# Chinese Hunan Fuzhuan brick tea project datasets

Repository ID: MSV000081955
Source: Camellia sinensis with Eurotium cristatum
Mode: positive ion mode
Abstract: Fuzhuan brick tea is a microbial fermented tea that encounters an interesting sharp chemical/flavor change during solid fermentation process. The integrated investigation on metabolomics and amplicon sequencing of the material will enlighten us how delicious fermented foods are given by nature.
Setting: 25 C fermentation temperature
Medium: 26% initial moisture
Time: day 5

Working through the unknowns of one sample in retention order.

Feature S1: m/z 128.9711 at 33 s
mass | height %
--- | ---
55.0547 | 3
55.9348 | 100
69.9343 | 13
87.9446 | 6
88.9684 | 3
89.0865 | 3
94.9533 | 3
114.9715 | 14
Reads as inorganic or metal-containing ion. Confidence 0.80.

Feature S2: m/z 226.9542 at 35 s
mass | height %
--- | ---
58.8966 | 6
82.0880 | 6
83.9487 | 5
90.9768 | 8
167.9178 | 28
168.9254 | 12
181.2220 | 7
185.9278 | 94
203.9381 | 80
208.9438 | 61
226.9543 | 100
Reads as inorganic or metal-containing ion. Confidence 0.80.

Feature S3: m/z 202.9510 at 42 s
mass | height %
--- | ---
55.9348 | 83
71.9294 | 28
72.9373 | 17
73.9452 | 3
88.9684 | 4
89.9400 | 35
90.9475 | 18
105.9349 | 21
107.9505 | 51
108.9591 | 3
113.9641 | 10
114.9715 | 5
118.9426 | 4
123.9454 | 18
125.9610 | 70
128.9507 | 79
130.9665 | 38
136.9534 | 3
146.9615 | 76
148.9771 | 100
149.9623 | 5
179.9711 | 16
Reads as inorganic or metal-containing ion. Confidence 0.80.

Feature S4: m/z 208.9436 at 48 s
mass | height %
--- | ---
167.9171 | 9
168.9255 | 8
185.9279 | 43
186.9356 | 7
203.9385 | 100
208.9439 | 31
Reads as inorganic or metal-containing ion. Confidence 0.80.

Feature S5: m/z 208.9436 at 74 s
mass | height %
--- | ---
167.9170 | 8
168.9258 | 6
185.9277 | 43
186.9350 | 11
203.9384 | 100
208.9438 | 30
Reads as inorganic or metal-containing ion. Confidence 0.80.

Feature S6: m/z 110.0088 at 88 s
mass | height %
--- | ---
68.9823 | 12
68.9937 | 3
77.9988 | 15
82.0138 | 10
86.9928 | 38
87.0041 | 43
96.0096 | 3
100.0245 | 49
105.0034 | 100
Probably not a sample metabolite as such: magnesium adduct ion, MgC3H4NO2+. Confidence 0.83.

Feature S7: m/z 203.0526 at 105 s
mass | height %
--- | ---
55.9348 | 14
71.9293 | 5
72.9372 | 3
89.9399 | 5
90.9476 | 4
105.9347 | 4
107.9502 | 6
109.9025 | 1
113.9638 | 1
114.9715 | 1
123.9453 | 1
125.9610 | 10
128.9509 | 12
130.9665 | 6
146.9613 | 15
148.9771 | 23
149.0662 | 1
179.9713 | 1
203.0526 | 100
Reads as inorganic or metal-containing ion. Confidence 0.80.

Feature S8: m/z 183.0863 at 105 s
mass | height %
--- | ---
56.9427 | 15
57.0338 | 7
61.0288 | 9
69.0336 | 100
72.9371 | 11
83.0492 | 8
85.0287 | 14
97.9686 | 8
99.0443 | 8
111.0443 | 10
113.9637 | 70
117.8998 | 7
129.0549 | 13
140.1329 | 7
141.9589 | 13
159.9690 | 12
[M+H]+ of C6H14O6; a weak lead is Mannitol, OCC(O)C(O)C(O)C(O)CO or something close to it. Confidence 0.64.
Assigned peaks: 129.0549 C6H9O3+ (3 H2O lost) | 111.0443 C6H7O2+ (H8O4 lost) | 99.0443 C5H7O2+ (CH8O4 lost) | 85.0287 C4H5O2+ (C2H10O4 lost) | 83.0492 C5H7O+ | 69.0336 C4H5O+ | 61.0288 C2H5O2+ | 57.0338 C3H5O+
Structure candidates for C6H14O6 [M+H]+, most likely first: Mannitol, OCC(O)C(O)C(O)C(O)CO, p=0.64 | 3-(hydroxymethyl)pentane-1,2,3,4,5-pentol, OCC(O)C(O)(CO)C(O)CO, p=0.03 | 3-[(1S)-1,2-dihydroxyethoxy]butane-1,2,4-triol, OCC(O)OC(CO)C(O)CO, p=0.03 | something else, p=0.30

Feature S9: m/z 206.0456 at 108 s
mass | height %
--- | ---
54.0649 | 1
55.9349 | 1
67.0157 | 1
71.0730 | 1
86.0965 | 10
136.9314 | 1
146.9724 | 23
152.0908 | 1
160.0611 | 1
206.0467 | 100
Likely choline sulfate, C[N+](C)(C)CCOS(=O)(=O)[O-] (C5H13NO4S, [M+Na]+). Likely class: Organic sulfuric acids and derivatives. Confidence 0.79.
Assigned peaks: 206.0467 precursor | 146.9724 C2H4NaO4S+ (C3H9N lost) | 86.0965 C5H12N+ | 67.0157 C2H4NaO+
Structure candidates for C5H13NO4S [M+Na]+, most likely first: choline sulfate, C[N+](C)(C)CCOS(=O)(=O)[O-], p=0.79 | something else, p=0.21

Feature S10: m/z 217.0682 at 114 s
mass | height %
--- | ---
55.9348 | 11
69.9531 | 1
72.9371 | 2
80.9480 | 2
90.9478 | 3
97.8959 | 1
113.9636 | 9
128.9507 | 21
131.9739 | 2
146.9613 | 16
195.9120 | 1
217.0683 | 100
Reads as inorganic or metal-containing ion. Confidence 0.80.

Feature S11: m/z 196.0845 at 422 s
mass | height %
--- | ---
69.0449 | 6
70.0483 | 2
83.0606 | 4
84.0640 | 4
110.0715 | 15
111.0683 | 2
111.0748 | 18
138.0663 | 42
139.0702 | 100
Formula: undetermined. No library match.

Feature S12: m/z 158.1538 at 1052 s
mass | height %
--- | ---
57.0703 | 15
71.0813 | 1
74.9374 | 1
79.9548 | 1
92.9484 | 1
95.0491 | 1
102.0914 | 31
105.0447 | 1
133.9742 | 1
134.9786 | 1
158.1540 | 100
Likely formula C9H19NO ([M+H]+, ion C9H20NO+). Confidence 0.82.
Assigned peaks: 158.1540 precursor | 102.0914 C5H12NO+ (C4H8 lost) | 57.0703 C4H9+

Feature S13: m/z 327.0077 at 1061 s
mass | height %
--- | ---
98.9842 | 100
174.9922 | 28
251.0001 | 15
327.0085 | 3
Best ion formula, uncertain: C9H19Cl3O4P+. Confidence 0.80.
Structure candidates for C9H18Cl3O4P [M+H]+, most likely first: Tris(2-chloropropyl) phosphate, CC(Cl)COP(=O)(OCC(C)Cl)OCC(C)Cl, p=0.19 | Tris(1-chloro-2-propyl)phosphate, CC(CCl)OP(=O)(OC(C)CCl)OC(C)CCl, p=0.17 | bis(1-chloropropan-2-yl) 2-chloropropyl phosphate, CC(Cl)COP(=O)(OC(C)CCl)OC(C)CCl, p=0.06 | 1-chloropropan-2-yl bis(2-chloropropyl) phosphate, CC(Cl)COP(=O)(OCC(C)Cl)OC(C)CCl, p=0.04 | Tris(3-chloropropyl) phosphate, O=P(OCCCCl)(OCCCCl)OCCCCl, p=0.04 | something else, p=0.50

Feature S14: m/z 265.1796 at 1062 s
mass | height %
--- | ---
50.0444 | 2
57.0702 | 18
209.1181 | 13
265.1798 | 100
Likely formula C16H24O3 ([M+H]+, ion C16H25O3+). Confidence 0.88.
Assigned peaks: 265.1798 precursor | 209.1181 C12H17O3+ (C4H8 lost) | 57.0702 C4H9+
Structure candidates for C16H24O3 [M+H]+, most likely first: Methyl 3,5-di-tert-butyl-4-hydroxybenzoate, COC(=O)c1cc(C(C)(C)C)c(O)c(C(C)(C)C)c1, p=0.35 | CC(=O)c1c(O)c(C(C)(C)C)cc(C(C)(C)C)c1O, p=0.04 | CC(=O)c1cc(C(C)(C)C)c(O)c(C(C)(C)C)c1O (in silico), p=0.03 | something else, p=0.58

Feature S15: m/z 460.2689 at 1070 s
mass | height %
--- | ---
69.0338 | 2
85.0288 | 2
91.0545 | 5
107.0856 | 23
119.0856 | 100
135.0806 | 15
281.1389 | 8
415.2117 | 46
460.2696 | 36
Neutral losses: C2H7N to 415.2117. Candidate ion formulas, none certain: C26H38NO6+ (score 0.87, explains 93%). Assuming C26H38NO6+: main product ions: 415.2117 C24H31O6+, 281.1389 C15H21O5+, 135.0806 C9H11O+, 119.0856 C9H11+, 107.0856 C8H11+, 91.0545 C7H7+. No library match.

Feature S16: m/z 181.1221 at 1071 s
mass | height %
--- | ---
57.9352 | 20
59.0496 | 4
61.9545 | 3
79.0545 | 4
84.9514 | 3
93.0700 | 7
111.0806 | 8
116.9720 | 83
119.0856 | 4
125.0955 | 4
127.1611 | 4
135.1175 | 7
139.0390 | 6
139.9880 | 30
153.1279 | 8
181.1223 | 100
Composition C11H17O2+; not identified further. Much of the strong signal is not assigned to this ion.

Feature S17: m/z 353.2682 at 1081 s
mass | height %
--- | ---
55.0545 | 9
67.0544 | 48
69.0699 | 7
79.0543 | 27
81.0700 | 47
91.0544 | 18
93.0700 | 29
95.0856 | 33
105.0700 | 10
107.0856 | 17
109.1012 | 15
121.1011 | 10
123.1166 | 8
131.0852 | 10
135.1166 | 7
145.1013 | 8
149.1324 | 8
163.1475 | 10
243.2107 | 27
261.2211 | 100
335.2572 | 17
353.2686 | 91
Tentatively the lipid MG 18:3 (C21H36O4, [M+H]+). Confidence 0.57.
Assigned peaks: 353.2686 precursor | 335.2572 C21H35O3+ (H2O lost) | 261.2211 C18H29O+ (C3H8O3 lost) | 243.2107 C18H27+ | 163.1475 C12H19+ | 149.1324 C11H17+ | 145.1013 C11H13+ | 135.1166 C10H15+ | 131.0852 C10H11+ | 123.1166 C9H15+ | 121.1011 C9H13+ | 109.1012 C8H13+ | 107.0856 C8H11+ | 105.0700 C8H9+ | 95.0856 C7H11+ | 93.0700 C7H9+ | 91.0544 C7H7+ | 81.0700 C6H9+ | 79.0543 C6H7+ | 69.0699 C5H9+ | 67.0544 C5H7+ | 55.0545 C4H7+

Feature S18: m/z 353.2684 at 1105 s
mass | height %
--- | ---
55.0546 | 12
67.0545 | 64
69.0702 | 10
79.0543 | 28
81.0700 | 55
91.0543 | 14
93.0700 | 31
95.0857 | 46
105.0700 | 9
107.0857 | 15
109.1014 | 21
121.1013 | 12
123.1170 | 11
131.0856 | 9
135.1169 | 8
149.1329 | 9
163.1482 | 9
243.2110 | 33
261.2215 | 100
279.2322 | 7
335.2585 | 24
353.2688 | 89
Tentatively the lipid MG 18:3 (C21H36O4, [M+H]+). Confidence 0.57.
Assigned peaks: 353.2688 precursor | 335.2585 C21H35O3+ (H2O lost) | 279.2322 C18H31O2+ (C3H6O2 lost) | 261.2215 C18H29O+ (C3H8O3 lost) | 243.2110 C18H27+ | 163.1482 C12H19+ | 149.1329 C11H17+ | 135.1169 C10H15+ | 131.0856 C10H11+ | 123.1170 C9H15+ | 121.1013 C9H13+ | 109.1014 C8H13+ | 107.0857 C8H11+ | 105.0700 C8H9+ | 95.0857 C7H11+ | 93.0700 C7H9+ | 91.0543 C7H7+ | 81.0700 C6H9+ | 79.0543 C6H7+ | 69.0702 C5H9+ | 67.0545 C5H7+ | 55.0546 C4H7+

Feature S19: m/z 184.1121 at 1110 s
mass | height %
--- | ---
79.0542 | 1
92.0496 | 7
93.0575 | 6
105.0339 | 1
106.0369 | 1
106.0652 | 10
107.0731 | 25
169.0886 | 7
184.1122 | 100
[M+H]+ of C13H13N; a weak lead is 4-methyl-N-phenylaniline, Cc1ccc(Nc2ccccc2)cc1 or something close to it. Likely class: Benzene and substituted derivatives. Confidence 0.53.
Assigned peaks: 184.1122 precursor | 169.0886 C12H11N+• | 107.0731 C7H9N+• | 106.0652 C7H8N+ (C6H6 lost) | 93.0575 C6H7N+• | 92.0496 C6H6N+ (C7H8 lost)

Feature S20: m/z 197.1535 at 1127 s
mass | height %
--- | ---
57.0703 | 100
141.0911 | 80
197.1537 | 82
Likely formula C12H20O2 ([M+H]+, ion C12H21O2+). Confidence 0.77.
Assigned peaks: 197.1537 precursor | 141.0911 C8H13O2+ (C4H8 lost) | 57.0703 C4H9+
Structure candidates for C12H20O2 [M+H]+, most likely first: 2,4,4-trimethyl-3-(2-methylpropoxy)cyclopent-2-en-1-one, CC1=C(OCC(C)C)C(C)(C)CC1=O, p=0.07 | butan-2-yl 6-methylcyclohex-3-ene-1-carboxylate, CCC(C)OC(=O)C1CC=CCC1C, p=0.05 | something else, p=0.88

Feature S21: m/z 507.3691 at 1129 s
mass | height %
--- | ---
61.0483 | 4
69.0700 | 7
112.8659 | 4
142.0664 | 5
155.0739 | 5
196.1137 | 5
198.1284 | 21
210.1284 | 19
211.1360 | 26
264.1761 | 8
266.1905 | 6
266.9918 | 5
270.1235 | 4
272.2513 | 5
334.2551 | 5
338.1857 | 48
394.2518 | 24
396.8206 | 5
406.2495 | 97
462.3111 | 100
Neutral losses: C2H7N to 462.3111. Formula: undetermined. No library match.

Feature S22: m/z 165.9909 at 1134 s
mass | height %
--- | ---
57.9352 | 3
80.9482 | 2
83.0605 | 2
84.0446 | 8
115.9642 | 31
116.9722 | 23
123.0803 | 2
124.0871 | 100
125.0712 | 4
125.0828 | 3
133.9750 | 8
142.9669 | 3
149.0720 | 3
Formula: undetermined. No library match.
